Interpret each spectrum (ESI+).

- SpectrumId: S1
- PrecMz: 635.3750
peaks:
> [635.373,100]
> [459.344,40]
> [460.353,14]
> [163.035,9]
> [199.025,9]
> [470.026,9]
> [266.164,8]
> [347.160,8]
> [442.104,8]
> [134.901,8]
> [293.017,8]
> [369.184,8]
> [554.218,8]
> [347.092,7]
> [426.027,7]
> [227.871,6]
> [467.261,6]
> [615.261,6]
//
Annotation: Best ion formula, uncertain: C33H56NaO10+. A better scan would help confirm this. Eluted at 290 s.

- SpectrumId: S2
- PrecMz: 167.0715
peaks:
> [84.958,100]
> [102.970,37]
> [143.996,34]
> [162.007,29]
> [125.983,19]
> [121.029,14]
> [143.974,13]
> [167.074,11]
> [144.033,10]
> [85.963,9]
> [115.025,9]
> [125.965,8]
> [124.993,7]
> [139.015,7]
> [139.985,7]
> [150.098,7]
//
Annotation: Best ion formula, uncertain: C9H11O3+. A better scan would help confirm this. Some main peaks are unassigned, so the spectrum may be mixed. Eluted at 302 s.

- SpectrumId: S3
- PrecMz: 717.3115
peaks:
> [299.140,100] = C17H19N2O3+
> [585.281,20] = C31H41N2O9+
> [300.145,18]
> [431.187,13]
> [358.015,10]
> [268.318,9]
> [651.004,9]
> [465.054,8] = C22H13N2O10+
> [483.187,8]
> [235.235,7]
> [302.164,7]
> [406.214,7] = C24H28N3O3+
> [678.623,7]
> [226.124,6] = C15H16NO+
> [433.195,6]
> [713.384,6]
> [211.114,6]
> [433.114,6]
//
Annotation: Ion C38H45N4O10+, likely [M+H]+ of C38H44N4O10; structure open. A better scan would help confirm this. Eluted at 298 s.
Ranked candidates for C38H44N4O10 [M+H]+: C=CC1=C(C)C(=Cc2[nH]c(Cc3[nH]c(C=C4NC(=O)C(C)=C4C=C)c(C)c3CCC(=O)O)c(CCC(=O)OC3OCC(O)C(O)C3O)c2C)NC1=O: 0.25; C=CC1=C(C)C(=Cc2[nH]c(Cc3[nH]c(C=C4NC(=O)C(C)=C4C=C)c(C)c3CCC(=O)O)c(CCC(=O)OC3C(O)OCC(O)C3O)c2C)NC1=O (in silico): 0.03; something else: 0.72

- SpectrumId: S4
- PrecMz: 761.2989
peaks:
> [299.138,100]
> [475.172,69]
> [476.172,29]
> [300.141,16]
> [180.102,8] = C10H14NO2+
> [352.953,7]
> [212.126,7] = C6H18N3O5+
> [475.066,7]
> [759.283,7]
> [240.126,7]
> [391.324,7]
> [477.171,7]
> [301.147,6]
> [391.088,6]
> [717.981,6]
> [589.492,6]
> [457.370,5]
> [196.102,5]
//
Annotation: Best ion formula, uncertain: C39H45N4O12+. A better scan would help confirm this. Eluted at 295 s.
Ranked candidates for C39H44N4O12 [M+H]+: Bilirubin glucuronide, C=CC1=C(C)C(=Cc2[nH]c(Cc3[nH]c(C=C4NC(=O)C(C)=C4C=C)c(C)c3CCC(=O)O)c(CCC(=O)OC3OC(C(=O)O)C(O)C(O)C3O)c2C)NC1=O: 0.17; mono(glucosyluronic acid)bilirubin, C=CC1=C(C)C(=Cc2[nH]c(Cc3[nH]c(C=C4NC(=O)C(C)=C4C=C)c(C)c3CCC(=O)OC3OC(C(=O)O)C(O)C(O)C3O)c(CCC(=O)O)c2C)NC1=O: 0.10; C=CC1=C(C)C(=Cc2[nH]c(Cc3[nH]c(C=C4NC(=O)C(C)=C4C=C)c(C)c3CCC(=O)O)c(CCC(=O)OC3C(O)OC(C(=O)O)C(O)C3O)c2C)NC1=O: 0.05; something else: 0.68

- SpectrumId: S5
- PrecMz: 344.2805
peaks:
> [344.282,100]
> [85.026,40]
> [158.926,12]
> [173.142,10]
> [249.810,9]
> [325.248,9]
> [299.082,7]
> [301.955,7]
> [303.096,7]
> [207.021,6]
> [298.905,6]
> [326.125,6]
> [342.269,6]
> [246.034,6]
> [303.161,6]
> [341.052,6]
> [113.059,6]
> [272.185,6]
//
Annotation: Best ion formula, uncertain: C19H38NO4+. Eluted at 296 s.

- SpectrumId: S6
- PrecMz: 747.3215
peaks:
> [299.140,100] = C17H19N2O3+
> [461.194,55]
> [300.143,31]
> [462.193,26] = C27H28NO6+
> [585.263,8] = C34H37N2O7+
> [463.201,7]
> [271.149,7]
> [351.253,6]
> [240.127,6]
> [396.105,6]
> [210.127,5] = C15H16N+
> [461.138,5] = C25H21N2O7+
> [657.029,5]
> [160.002,5]
> [727.191,5]
> [373.224,5]
> [644.008,5]
> [714.913,5]
//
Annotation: Best ion formula, uncertain: C39H47N4O11+. A better scan would help confirm this. Eluted at 294 s.
Ranked candidates for C39H46N4O11 [M+H]+: C=CC1=C(C)C(=Cc2[nH]c(Cc3[nH]c(C=C4NC(=O)C(C)=C4C=C)c(C)c3CCC(=O)OCC3OC(O)C(O)C(O)C3O)c(CCC(=O)O)c2C)NC1=O: 0.25; C=CC1=C(C)C(=Cc2[nH]c(Cc3[nH]c(C=C4NC(=O)C(C)=C4C=C)c(C)c3CCC(=O)O)c(CCC(=O)OC3OC(CO)C(O)C(O)C3O)c2C)NC1=O: 0.05; something else: 0.70

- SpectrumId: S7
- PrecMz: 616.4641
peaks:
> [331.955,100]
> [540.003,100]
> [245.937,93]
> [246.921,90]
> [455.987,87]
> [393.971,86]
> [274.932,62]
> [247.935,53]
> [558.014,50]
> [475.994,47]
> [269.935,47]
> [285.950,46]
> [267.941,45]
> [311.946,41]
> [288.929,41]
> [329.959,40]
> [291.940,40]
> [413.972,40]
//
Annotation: Best ion formula, uncertain: C30H66NO11+. A better scan would help confirm this. Some main peaks are unassigned, so the spectrum may be mixed. Eluted at 293 s.

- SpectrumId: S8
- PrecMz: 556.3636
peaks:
> [502.332,100] = C33H44NO3+
> [503.336,55] = C30H47O6+
> [521.350,45]
> [337.255,25] = C24H33O+
> [520.344,25] = C33H46NO4+
> [538.356,24] = C33H48NO5+
> [539.364,23]
> [319.244,20] = C24H31+
> [166.085,19]
> [556.365,18] = C33H50NO6+ (precursor)
> [120.077,17]
> [107.083,12]
> [129.070,12] = C10H9+
> [227.147,11]
> [213.164,10] = C16H21+
> [430.041,9]
> [488.944,9]
> [143.089,9]
//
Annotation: [M+H]+ of C33H49NO6; best candidate, uncertain: Phe-CA, CC(CCC(=O)NC(Cc1ccccc1)C(=O)O)C1CCC2C3C(O)CC4CC(O)CCC4(C)C3CC(O)C12C. Likely class: Steroids and steroid derivatives. Eluted at 294 s.
Ranked candidates for C33H49NO6 [M+H]+: Phe-CA, CC(CCC(=O)NC(Cc1ccccc1)C(=O)O)C1CCC2C3C(O)CC4CC(O)CCC4(C)C3CC(O)C12C: 0.55; CC(CCC(=O)c1ccccc1CC(N)C(=O)O)C1CCC2C3C(O)CC4CC(O)CCC4(C)C3CC(O)C12C: 0.05; COC(=O)C(NC(=O)CCC(C)C1CCC2C3C(O)CC4CC(O)CCC4(C)C3CC(O)C12C)c1ccccc1: 0.04; something else: 0.36

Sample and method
Source: Homo sapiens
MS platform: impact
Run details: clinical group: healthy; material: feces; time: day 0; extract: ethanol-water (9:1); method: C18 reverse phase, ESI positive, Maxis Impact HD
Project: Malawi Legume Study
Accession: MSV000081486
